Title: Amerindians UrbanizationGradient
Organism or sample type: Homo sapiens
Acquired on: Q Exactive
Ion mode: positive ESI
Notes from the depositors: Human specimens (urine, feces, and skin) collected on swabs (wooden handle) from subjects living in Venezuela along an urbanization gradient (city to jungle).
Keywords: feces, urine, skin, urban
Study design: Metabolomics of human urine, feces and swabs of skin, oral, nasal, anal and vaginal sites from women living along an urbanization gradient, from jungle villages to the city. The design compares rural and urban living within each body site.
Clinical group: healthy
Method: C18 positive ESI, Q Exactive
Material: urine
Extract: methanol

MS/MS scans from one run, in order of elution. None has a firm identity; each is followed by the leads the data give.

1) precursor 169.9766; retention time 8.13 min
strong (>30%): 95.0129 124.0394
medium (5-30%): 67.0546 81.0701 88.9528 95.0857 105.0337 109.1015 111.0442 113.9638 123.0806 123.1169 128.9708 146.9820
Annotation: Reads as inorganic or metal-containing ion. A better scan would help confirm this. (p = 0.74)

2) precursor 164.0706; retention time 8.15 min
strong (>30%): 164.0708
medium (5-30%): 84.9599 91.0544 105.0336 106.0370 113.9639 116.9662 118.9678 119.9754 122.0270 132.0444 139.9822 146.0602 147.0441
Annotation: Ion C9H10NO2+, likely [M+H]+ of C9H9NO2; structure open.

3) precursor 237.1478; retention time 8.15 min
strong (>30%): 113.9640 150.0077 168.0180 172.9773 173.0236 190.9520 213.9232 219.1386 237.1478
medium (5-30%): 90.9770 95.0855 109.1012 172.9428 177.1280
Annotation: Best ion formula, uncertain: C14H21O3+. Some main peaks are unassigned, so the spectrum may be mixed.

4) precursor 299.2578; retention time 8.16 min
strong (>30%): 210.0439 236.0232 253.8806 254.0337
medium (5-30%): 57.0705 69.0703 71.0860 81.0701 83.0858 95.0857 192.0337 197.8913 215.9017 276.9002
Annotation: The ion is C18H35O3+. A better scan would help confirm this. Some main peaks are unassigned, so the spectrum may be mixed.

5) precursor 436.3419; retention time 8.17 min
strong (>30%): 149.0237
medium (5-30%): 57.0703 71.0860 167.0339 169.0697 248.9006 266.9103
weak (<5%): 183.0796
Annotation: Ion C26H46NO4+, likely [M+NH4]+ of C26H42O4; structure open. (p = 0.91).
Peaks: 57.0703 C4H9+; 71.0860 C5H11+; 149.0237 C8H5O3+; 167.0339 C8H7O4+
Candidates for C26H42O4 [M+NH4]+, with the chance of each: Dinonyl phthalate, CCCCCCCCCOC(=O)c1ccccc1C(=O)OCCCCCCCCC: 11%; Octyl decyl phthalate, CCCCCCCCCCOC(=O)c1ccccc1C(=O)OCCCCCCCC: 5%; 1-O-heptyl 2-O-undecyl benzene-1,2-dicarboxylate, CCCCCCCCCCCOC(=O)c1ccccc1C(=O)OCCCCCCC: 4%; bis(2-ethylheptyl) benzene-1,2-dicarboxylate, CCCCCC(CC)COC(=O)c1ccccc1C(=O)OCC(CC)CCCCC: 3%; none of these: 77%

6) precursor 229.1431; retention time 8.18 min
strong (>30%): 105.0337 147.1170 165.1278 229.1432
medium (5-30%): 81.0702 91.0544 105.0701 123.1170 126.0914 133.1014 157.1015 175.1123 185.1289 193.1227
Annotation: Tentatively the lipid FA 12:2;O2 (C12H20O4, [M+H]+). (p = 0.66).
Peaks: 81.0702 C6H9+; 91.0544 C7H7+; 105.0337 C7H5O+; 105.0701 C8H9+; 123.1170 C9H15+; 133.1014 C10H13+ (loss of C2H8O4); 147.1170 C11H15+ (loss of CH6O4); 157.1015 C12H13+ (loss of H8O4); 165.1278 C11H17O+ (loss of CH2O2 + H2O); 175.1123 C12H15O+ (loss of 3 H2O); 193.1227 C12H17O2+ (loss of 2 H2O); 229.1432 C12H21O4+ (precursor)

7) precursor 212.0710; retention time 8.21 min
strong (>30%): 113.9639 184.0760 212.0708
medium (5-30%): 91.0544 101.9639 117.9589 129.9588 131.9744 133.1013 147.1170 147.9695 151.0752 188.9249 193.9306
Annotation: Losses from the precursor: CO to 184.0760. Fragments with one fitting formula: 133.1013 C10H13+, 91.0544 C7H7+. No formula scored well. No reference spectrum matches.

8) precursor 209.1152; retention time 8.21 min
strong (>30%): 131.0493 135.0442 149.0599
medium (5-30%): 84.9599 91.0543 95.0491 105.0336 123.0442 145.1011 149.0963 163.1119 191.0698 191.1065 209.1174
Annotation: Ion C12H17O3+, likely [M+H]+ of C12H16O3; structure open. (p = 0.71).
Peaks: 91.0543 C7H7+; 95.0491 C6H7O+; 105.0336 C7H5O+; 123.0442 C7H7O2+ (loss of C5H10O); 131.0493 C9H7O+ (loss of C3H10O2); 135.0442 C8H7O2+ (loss of C4H10O); 145.1011 C11H13+ (loss of CH2O2 + H2O); 149.0599 C9H9O2+ (loss of C3H8O); 149.0963 C10H13O+ (loss of C2H4O2); 163.1119 C11H15O+ (loss of CH2O2); 191.1065 C12H15O2+ (loss of H2O); 209.1174 C12H17O3+ (precursor)

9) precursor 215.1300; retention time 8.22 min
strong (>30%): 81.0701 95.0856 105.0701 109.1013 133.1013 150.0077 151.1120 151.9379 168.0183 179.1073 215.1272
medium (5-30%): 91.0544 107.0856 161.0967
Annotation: Fragments with one fitting formula: 151.1120 C10H15O+, 109.1013 C8H13+, 107.0856 C8H11+, 95.0856 C7H11+, 81.0701 C6H9+. No formula scored well. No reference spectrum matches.

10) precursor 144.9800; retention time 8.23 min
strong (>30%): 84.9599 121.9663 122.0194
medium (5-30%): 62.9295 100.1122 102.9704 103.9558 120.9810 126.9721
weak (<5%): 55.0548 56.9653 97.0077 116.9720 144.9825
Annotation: Reads as inorganic or metal-containing ion. (p = 0.80)

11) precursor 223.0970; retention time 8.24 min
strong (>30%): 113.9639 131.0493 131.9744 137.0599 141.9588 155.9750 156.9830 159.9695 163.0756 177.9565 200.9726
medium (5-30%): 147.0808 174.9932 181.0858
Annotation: The ion is C12H15O4+. Possibly formed in the source. Some main peaks are unassigned, so the spectrum may be mixed.

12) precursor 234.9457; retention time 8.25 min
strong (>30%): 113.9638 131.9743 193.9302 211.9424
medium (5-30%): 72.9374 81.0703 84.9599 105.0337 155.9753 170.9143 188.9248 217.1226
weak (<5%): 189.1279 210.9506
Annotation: Probably not a sample metabolite as such: iron adduct ion, FeC6H8O4Cl+. (p = 0.53)

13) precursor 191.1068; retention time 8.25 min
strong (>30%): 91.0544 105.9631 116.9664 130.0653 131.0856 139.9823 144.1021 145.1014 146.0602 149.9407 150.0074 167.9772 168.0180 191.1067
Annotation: Best ion formula, uncertain: C12H15O2+. Some main peaks are unassigned, so the spectrum may be mixed.

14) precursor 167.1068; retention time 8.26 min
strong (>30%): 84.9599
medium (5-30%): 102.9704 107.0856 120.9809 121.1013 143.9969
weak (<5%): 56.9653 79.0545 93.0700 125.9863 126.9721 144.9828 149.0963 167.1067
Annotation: Best ion formula, uncertain: C10H15O2+. Some main peaks are unassigned, so the spectrum may be mixed.

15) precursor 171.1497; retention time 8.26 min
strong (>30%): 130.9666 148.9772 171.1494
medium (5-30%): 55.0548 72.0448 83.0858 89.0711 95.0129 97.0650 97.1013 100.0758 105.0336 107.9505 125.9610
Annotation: The ion is C9H19N2O+. A better scan would help confirm this. Some main peaks are unassigned, so the spectrum may be mixed.
